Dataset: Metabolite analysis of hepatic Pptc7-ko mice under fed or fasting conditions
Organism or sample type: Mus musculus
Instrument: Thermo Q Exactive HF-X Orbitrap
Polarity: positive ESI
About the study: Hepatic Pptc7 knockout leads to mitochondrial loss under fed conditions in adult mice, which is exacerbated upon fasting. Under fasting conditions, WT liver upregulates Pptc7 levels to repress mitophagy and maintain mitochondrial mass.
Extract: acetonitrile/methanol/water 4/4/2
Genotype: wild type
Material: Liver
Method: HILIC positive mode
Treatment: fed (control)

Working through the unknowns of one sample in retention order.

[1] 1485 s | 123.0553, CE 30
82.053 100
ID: Likely formula C6H6N2O ([M+H]+, ion C6H7N2O+). A better scan would help confirm this. Confidence 0.77. The spectrum may be mixed.
Candidates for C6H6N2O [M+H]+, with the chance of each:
- 0.05 1H-1,4-diazocin-8-one, O=C1C=CC=NC=CN1
- 0.04 3-(1H-imidazol-2-yl)prop-1-en-1-one, O=C=CCc1ncc[nH]1
- 0.04 8aH-[1,3]oxazolo[3,2-c]pyrimidine, C1=CC2OC=CN2C=N1
- 0.87 none of these

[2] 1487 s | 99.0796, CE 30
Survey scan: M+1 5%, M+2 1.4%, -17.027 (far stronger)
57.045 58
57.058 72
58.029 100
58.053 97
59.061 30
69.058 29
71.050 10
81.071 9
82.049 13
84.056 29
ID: Fragments with one fitting formula: 84.056 C3H6N3+, 81.071 C6H9+.

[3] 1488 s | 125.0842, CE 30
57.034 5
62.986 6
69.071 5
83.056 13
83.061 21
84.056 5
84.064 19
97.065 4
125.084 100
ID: Fragments with one fitting formula: 97.065 C6H9O+, 84.056 C3H6N3+, 83.061 C4H7N2+, 69.071 C5H9+. The spectrum may be mixed.

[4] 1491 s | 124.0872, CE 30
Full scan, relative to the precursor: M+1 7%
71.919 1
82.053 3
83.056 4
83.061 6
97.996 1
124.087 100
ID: Tentative composition C6H10N3+. Confidence 0.52.
Assigned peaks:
- 83.061: C4H7N2+ loss of C2H3N
- 124.087: precursor
Candidates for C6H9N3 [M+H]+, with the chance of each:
- 0.27 3,3'-Iminobispropanenitrile, N#CCCNCCC#N
- 0.73 none of these

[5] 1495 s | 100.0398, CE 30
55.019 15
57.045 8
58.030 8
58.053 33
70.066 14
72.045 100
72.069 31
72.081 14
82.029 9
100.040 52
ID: Neutral losses: CO to 72.045. The spectrum may be mixed.

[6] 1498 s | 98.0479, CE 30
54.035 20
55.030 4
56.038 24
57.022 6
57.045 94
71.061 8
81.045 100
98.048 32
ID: Fragments with one fitting formula: 81.045 C4H5N2+. The spectrum may be mixed.
